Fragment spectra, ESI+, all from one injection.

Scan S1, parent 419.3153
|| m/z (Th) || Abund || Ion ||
|| 57.0741 || 5.18 ||  ||
|| 71.0871 || 13.93 ||  ||
|| 85.1011 || 11.03 || C6H13+ ||
|| 127.1468 || 13.23 ||  ||
|| 149.0226 || 95.07 || C8H5O3+ ||
|| 167.0329 || 2.61 ||  ||
|| 275.1631 || 20.84 || C17H23O3+ ||
|| 293.1731 || 14.49 || C17H25O4+ ||
|| 402.3633 || 3.48 ||  ||
|| 419.3158 || 100.00 || precursor ||
[M+H]+ of C26H42O4; probably Diisononyl phthalate, CC(C)CCCCCCOC(=O)c1ccccc1C(=O)OCCCCCCC(C)C or a near isomer. Estimated probability 0.88. Retention 4.8 min.
Structure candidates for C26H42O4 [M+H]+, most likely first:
  Diisononyl phthalate, CC(C)CCCCCCOC(=O)c1ccccc1C(=O)OCCCCCCC(C)C: 0.38
  Bis(3,5,5-trimethylhexyl) phthalate, CC(CCOC(=O)c1ccccc1C(=O)OCCC(C)CC(C)(C)C)CC(C)(C)C: 0.08
  not listed: 0.54

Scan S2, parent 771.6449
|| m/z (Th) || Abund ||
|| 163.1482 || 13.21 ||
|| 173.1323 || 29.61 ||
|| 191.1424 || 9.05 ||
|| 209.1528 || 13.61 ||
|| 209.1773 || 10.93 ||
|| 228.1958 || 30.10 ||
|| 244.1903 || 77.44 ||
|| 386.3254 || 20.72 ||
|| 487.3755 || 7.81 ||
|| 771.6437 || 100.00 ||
Low-mass fragments fit 173.1323 C13H17+, 163.1482 C12H19+. Retention 2.9 min.

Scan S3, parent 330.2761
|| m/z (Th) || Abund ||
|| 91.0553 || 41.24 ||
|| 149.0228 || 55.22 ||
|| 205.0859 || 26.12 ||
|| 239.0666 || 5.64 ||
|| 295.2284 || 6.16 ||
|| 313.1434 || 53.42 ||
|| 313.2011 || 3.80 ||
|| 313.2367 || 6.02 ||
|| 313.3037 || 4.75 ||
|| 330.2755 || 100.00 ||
Composition C20H37NNaO+; not identified further. Another ion of the same compound would help confirm this. Retention 2.9 min.

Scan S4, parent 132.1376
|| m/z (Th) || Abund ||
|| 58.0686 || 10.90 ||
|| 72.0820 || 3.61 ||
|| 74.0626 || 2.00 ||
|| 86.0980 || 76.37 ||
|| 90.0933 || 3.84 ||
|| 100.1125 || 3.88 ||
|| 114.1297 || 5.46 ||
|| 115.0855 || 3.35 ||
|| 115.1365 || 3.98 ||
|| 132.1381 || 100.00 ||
Best ion formula, uncertain: C7H18NO+. A better scan would help confirm this. Retention 2.2 min.

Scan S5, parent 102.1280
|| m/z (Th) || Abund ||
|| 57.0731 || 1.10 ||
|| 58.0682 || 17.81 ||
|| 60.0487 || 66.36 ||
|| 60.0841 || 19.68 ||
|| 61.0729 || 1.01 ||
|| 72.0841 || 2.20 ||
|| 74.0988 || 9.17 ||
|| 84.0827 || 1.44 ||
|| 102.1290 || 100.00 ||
Best ion formula, uncertain: C6H16N+. Retention 7.5 min.

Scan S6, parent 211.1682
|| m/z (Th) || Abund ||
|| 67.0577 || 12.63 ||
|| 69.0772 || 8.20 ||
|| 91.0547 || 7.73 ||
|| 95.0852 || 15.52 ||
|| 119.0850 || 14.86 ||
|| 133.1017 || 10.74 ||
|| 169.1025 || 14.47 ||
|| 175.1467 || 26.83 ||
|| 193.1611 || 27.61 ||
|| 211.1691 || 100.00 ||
Composition C13H23O2+; not identified further. Another ion of the same compound would help confirm this. Retention 3.2 min.

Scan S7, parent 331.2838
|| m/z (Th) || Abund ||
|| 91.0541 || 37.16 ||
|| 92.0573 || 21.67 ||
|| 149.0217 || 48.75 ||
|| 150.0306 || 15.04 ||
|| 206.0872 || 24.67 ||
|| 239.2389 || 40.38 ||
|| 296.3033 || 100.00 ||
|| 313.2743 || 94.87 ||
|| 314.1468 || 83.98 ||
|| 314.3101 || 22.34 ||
Precursor loses H2O to 313.2743. Low-mass fragments fit 91.0541 C7H7+. Possible markers: 91.0541 (benzyl or tropylium). Retention 2.6 min.

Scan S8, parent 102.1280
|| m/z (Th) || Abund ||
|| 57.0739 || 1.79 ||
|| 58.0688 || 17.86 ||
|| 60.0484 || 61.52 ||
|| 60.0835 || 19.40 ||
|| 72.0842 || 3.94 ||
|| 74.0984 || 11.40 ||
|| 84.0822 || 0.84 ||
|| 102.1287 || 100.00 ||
Best ion formula, uncertain: C6H16N+. Retention 8.1 min.

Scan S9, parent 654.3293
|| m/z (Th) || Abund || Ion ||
|| 337.0227 || 1.30 ||  ||
|| 393.0840 || 1.35 ||  ||
|| 525.1811 || 7.78 || C25H35O8P2+ ||
|| 581.2407 || 34.33 || C29H43O8P2+ ||
|| 637.3047 || 100.00 || C33H51O8P2+ ||
|| 654.3307 || 26.98 || precursor ||
[M+NH4]+ of C33H50O8P2; best candidate, uncertain: CC(C)(C)c1ccc(OP2(=O)OCC3(CO2)COP(=O)(Oc2ccc(C(C)(C)C)cc2C(C)(C)C)OC3)c(C(C)(C)C)c1. A better scan would help confirm this. Estimated probability 0.58. Retention 2.7 min.
Structure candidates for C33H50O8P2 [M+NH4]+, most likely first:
  CC(C)(C)c1ccc(OP2(=O)OCC3(CO2)COP(=O)(Oc2ccc(C(C)(C)C)cc2C(C)(C)C)OC3)c(C(C)(C)C)c1: 0.58
  not listed: 0.42

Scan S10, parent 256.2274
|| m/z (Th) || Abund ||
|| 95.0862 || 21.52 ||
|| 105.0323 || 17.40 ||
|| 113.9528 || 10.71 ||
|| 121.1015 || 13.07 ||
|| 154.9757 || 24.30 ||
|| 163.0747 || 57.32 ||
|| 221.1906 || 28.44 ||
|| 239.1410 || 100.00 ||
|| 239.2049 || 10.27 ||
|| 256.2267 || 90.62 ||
Best ion formula, uncertain: C15H30NO2+. Retention 2.9 min.

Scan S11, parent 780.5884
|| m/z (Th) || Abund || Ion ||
|| 118.1227 || 4.48 || C6H16NO+ ||
|| 294.3160 || 4.31 || C20H40N+ ||
|| 307.2999 || 6.18 || C21H39O+ ||
|| 389.3040 || 83.20 || C25H41O3+ ||
|| 391.3213 || 4.58 || C25H43O3+ ||
|| 392.2921 || 64.70 ||  ||
|| 512.3125 || 12.34 || C27H47NO6P+ ||
|| 639.5698 || 49.63 || C43H75O3+ ||
|| 762.5780 || 6.71 || C45H81NO6P+ ||
|| 780.5848 || 100.00 || precursor ||
Tentatively the lipid PE O-40:5 (C45H82NO7P, [M+H]+). Estimated probability 0.52. Retention 7.5 min.

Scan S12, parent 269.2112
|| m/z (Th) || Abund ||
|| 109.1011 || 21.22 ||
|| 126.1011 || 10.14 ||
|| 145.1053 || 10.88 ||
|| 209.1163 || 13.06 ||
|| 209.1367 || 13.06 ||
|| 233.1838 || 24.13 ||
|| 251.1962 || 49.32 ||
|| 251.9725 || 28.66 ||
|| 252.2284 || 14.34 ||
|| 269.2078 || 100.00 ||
Low-mass fragments fit 109.1011 C8H13+. Retention 4.8 min.

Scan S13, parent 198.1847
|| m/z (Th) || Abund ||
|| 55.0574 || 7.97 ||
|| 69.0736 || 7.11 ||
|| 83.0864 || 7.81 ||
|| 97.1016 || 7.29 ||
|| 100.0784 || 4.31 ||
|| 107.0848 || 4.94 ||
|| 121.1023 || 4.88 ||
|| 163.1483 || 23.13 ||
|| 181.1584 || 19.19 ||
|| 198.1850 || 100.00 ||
Precursor loses NH3 to 181.1584, H2O + NH3 to 163.1483. Low-mass fragments fit 97.1016 C7H13+, 83.0864 C6H11+. Retention 3.2 min.

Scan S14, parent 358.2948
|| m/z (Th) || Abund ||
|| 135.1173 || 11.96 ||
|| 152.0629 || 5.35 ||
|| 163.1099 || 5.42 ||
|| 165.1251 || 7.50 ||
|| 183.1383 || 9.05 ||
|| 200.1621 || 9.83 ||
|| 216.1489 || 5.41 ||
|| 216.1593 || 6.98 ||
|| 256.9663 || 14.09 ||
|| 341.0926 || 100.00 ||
Best ion formula, uncertain: C20H40NO4+. This spectrum alone may not be enough to confirm it. Much of the strong signal is not assigned to this ion. Retention 2.4 min.

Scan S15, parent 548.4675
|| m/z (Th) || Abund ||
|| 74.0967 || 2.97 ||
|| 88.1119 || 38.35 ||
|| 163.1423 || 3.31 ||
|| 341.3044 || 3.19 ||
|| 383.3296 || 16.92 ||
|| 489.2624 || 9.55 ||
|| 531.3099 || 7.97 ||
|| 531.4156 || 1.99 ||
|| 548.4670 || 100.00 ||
Low-mass fragments fit 88.1119 C5H14N+, 74.0967 C4H12N+. Retention 4.1 min.

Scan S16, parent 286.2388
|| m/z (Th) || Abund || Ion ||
|| 135.1177 || 6.60 || C10H15+ ||
|| 191.1708 || 6.98 ||  ||
|| 215.1789 || 9.56 || C16H23+ ||
|| 233.1857 || 14.40 ||  ||
|| 251.2001 || 72.02 || C16H27O2+ ||
|| 269.1443 || 8.18 ||  ||
|| 269.1731 || 8.97 ||  ||
|| 269.2103 || 100.00 || C16H29O3+ ||
|| 269.2481 || 6.07 ||  ||
|| 286.2351 || 49.58 || precursor ||
Best ion formula, uncertain: C16H32NO3+. Another ion of the same compound would help confirm this. Estimated probability 0.57. Retention 0.8 min.

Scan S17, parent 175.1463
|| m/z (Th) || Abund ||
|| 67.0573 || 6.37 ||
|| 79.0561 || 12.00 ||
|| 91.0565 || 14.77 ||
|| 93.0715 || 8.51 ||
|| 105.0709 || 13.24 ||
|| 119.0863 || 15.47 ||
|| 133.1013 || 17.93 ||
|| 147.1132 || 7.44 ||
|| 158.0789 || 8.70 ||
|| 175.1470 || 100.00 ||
Unknown. Retention 3.0 min.

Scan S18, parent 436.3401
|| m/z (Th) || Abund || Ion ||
|| 149.0228 || 20.51 || C8H5O3+ ||
|| 206.1512 || 4.44 ||  ||
|| 249.2068 || 26.44 || C13H29O4+ ||
|| 278.2088 || 36.16 ||  ||
|| 279.1599 || 4.00 || C16H23O4+ ||
|| 294.2046 || 16.36 || C17H28NO3+ ||
|| 390.3344 || 10.13 || C25H44NO2+ ||
|| 391.2830 || 23.85 || C24H39O4+ ||
|| 434.3234 || 10.11 ||  ||
|| 436.3411 || 100.00 || precursor ||
Composition C26H46NO4+; not identified further. A better scan would help confirm this. Estimated probability 0.96. Retention 3.8 min.

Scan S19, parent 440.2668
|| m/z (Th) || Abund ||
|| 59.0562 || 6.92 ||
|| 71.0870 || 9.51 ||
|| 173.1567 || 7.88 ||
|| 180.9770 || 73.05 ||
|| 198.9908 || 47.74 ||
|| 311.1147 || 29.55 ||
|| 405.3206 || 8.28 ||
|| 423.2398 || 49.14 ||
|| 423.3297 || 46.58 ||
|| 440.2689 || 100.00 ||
Composition C20H42NO7S+; not identified further. A better scan would help confirm this. Retention 1.1 min.

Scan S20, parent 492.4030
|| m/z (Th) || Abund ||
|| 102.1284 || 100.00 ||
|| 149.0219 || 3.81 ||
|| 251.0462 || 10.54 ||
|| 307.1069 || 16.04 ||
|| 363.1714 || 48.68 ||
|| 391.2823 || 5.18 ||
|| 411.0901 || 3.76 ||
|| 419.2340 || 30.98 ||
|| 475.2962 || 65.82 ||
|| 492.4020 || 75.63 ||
Best ion formula, uncertain: C30H54NO4+. This spectrum alone may not be enough to confirm it. Retention 3.4 min.

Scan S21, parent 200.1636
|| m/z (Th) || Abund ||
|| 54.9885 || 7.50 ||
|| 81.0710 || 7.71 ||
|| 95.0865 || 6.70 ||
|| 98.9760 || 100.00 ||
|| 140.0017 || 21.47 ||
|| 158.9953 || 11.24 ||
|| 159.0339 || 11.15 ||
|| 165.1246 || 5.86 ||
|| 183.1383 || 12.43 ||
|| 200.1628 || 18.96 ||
Best ion formula, uncertain: C11H22NO2+. This spectrum alone may not be enough to confirm it. Much of the strong signal is not assigned to this ion. Retention 2.2 min.

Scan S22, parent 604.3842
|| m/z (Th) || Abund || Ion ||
|| 121.0652 || 1.97 ||  ||
|| 163.0754 || 2.77 || C10H11O2+ ||
|| 177.1273 || 21.41 || C12H17O+ ||
|| 207.1015 || 30.66 || C12H15O3+ ||
|| 219.1376 || 2.91 || C14H19O2+ ||
|| 263.1644 || 52.73 || C16H23O3+ ||
|| 475.2332 || 22.13 || C26H35O8+ ||
|| 531.2946 || 13.99 || C30H43O8+ ||
|| 587.3577 || 3.56 || C34H51O8+ ||
|| 604.3828 || 100.00 || precursor ||
Likely Cc1cc(CCC(=O)OCCOCCOCCOC(=O)CCc2cc(C)c(O)c(C(C)(C)C)c2)cc(C(C)(C)C)c1O (C34H50O8, [M+NH4]+). Estimated probability 0.81. Retention 1.2 min.
Structure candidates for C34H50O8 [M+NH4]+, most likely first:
  Cc1cc(CCC(=O)OCCOCCOCCOC(=O)CCc2cc(C)c(O)c(C(C)(C)C)c2)cc(C(C)(C)C)c1O: 0.81
  Cc1cc(O)c(C(C)(C)C)cc1CCC(=O)OCCOCCOCCOC(=O)CCc1cc(C(C)(C)C)c(O)cc1C: 0.05
  not listed: 0.14

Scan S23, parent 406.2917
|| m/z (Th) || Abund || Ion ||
|| 206.1513 || 6.93 || C11H21NNaO+ ||
|| 221.1744 || 25.88 || C11H25O4+ ||
|| 250.1772 || 100.00 || C13H25NNaO2+ ||
|| 260.2012 || 7.35 ||  ||
|| 296.1982 || 5.54 ||  ||
|| 306.2076 || 11.60 ||  ||
|| 360.2889 || 13.75 || C21H39NNaO2+ ||
|| 389.2422 || 5.29 ||  ||
|| 389.3313 || 5.29 ||  ||
|| 406.2882 || 41.02 || precursor ||
Best ion formula, uncertain: C22H41NNaO4+. Estimated probability 0.62. Retention 2.7 min.

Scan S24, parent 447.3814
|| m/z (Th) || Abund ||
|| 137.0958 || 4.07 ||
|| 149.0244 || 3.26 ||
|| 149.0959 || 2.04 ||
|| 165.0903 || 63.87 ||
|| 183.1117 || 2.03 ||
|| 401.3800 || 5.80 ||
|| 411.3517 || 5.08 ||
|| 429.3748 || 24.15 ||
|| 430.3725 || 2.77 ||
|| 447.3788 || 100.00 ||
Candidate ion formulas, none certain: C29H51O3+ 0.94. If right, neutral C29H50O3, [M+H]+. Under C29H51O3+: assigned ions: 429.3748 C29H49O2+, 401.3800 C28H49O+, 165.0903 C10H13O2+, 137.0958 C9H13O+. Retention 3.8 min.

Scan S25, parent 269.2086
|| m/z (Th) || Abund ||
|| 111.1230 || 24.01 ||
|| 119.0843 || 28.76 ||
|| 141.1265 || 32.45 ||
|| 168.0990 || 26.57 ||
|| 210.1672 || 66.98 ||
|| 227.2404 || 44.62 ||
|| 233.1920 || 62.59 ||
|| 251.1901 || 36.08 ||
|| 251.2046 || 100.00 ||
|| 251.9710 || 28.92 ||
Unassigned. Retention 3.8 min.

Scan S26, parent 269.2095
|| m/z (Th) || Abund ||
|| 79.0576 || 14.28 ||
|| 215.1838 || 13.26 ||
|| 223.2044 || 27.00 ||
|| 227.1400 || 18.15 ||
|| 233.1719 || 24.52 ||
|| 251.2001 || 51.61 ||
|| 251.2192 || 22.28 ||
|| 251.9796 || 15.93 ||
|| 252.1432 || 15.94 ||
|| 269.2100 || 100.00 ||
Best ion formula, uncertain: C16H29O3+. Retention 8.1 min.

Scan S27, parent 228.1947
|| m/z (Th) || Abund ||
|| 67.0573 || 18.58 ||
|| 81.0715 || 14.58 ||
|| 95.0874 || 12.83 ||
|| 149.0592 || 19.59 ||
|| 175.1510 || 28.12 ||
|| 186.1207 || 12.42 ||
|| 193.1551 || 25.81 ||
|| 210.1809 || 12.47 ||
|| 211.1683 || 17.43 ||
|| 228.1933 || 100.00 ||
Precursor loses NH3 to 211.1683. Retention 2.6 min.

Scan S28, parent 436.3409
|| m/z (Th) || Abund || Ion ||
|| 71.0878 || 3.35 ||  ||
|| 149.0226 || 35.62 || C8H5O3+ ||
|| 167.0316 || 8.60 ||  ||
|| 261.1528 || 7.03 ||  ||
|| 279.1526 || 5.59 ||  ||
|| 391.2842 || 50.83 || C24H39O4+ ||
|| 391.3163 || 3.68 ||  ||
|| 419.3186 || 7.49 ||  ||
|| 419.3732 || 3.81 ||  ||
|| 436.3415 || 100.00 || precursor ||
Best ion formula, uncertain: C26H46NO4+. This spectrum alone may not be enough to confirm it. Estimated probability 0.66. Retention 3.4 min.

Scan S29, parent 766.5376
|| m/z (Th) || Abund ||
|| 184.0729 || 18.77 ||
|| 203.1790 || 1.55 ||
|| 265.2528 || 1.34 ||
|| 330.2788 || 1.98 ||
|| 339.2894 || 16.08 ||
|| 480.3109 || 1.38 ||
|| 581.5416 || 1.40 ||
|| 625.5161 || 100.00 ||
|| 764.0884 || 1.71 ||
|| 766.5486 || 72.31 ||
Composition C43H77NO8P+; not identified further. Retention 6.4 min.

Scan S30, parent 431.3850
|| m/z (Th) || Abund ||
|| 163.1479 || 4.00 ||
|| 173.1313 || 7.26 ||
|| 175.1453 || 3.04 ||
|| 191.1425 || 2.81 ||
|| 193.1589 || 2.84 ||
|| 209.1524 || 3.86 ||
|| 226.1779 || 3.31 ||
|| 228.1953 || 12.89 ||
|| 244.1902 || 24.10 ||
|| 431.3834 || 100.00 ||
Candidate ion formulas, none certain: C24H51N2O4+ 0.13. Low-mass fragments fit 163.1479 C12H19+. Retention 2.9 min.

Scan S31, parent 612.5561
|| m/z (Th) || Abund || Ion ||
|| 311.2595 || 6.96 || C19H35O3+ ||
|| 313.2721 || 12.99 || C19H37O3+ ||
|| 339.2895 || 9.99 || C21H39O3+ ||
|| 341.3037 || 16.36 || C21H41O3+ ||
|| 577.5182 || 100.00 || C37H69O4+ ||
|| 595.5342 || 4.43 ||  ||
|| 612.5530 || 30.47 || precursor ||
Likely formula C37H70O5 ([M+NH4]+, ion C37H74NO5+). Class: Glycerolipids. Estimated probability 0.89. Retention 8.0 min.

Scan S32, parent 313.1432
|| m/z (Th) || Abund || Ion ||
|| 59.0617 || 5.13 ||  ||
|| 91.0544 || 61.57 || C7H7+ ||
|| 149.0224 || 100.00 || C8H5O3+ ||
|| 193.1011 || 5.59 || C15H13+ ||
|| 205.0859 || 29.79 || C12H13O3+ ||
|| 212.1311 || 5.13 ||  ||
|| 239.0671 || 9.33 ||  ||
|| 295.1929 || 5.18 ||  ||
|| 296.2178 || 6.06 ||  ||
|| 313.1415 || 48.56 || precursor ||
Best ion formula, uncertain: C19H21O4+. This spectrum alone may not be enough to confirm it. Estimated probability 0.59. Retention 2.5 min.
Structure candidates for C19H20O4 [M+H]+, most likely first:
  Benzyl butyl phthalate, CCCCOC(=O)c1ccccc1C(=O)OCc1ccccc1: 0.48
  not listed: 0.52

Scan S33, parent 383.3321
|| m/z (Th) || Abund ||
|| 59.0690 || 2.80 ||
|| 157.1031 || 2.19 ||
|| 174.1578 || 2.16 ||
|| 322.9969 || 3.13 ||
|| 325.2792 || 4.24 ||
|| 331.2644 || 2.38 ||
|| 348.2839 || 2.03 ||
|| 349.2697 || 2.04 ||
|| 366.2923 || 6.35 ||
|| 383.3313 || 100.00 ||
No annotation. Retention 0.9 min.

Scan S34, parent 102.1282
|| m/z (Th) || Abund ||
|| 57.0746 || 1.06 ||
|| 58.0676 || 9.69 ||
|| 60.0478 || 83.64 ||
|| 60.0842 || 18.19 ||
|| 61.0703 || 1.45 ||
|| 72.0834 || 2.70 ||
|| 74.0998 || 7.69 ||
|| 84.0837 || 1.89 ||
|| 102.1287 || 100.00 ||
Best ion formula, uncertain: C6H16N+. Retention 2.4 min.

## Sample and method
Source: Homo sapiens
Study design: Glioblastoma stem-like cells (GSC 8-11) were transduced with lentiviral shRNA against ACADM (two hairpins) or a scrambled control to see how lipid levels change when ACADM is knocked down. Each sample was split into four replicates for lipidomics.
Sample: genotype: ACADM knockdown (shACADM6); strain: GSC 8-11; material: cultured cells
Data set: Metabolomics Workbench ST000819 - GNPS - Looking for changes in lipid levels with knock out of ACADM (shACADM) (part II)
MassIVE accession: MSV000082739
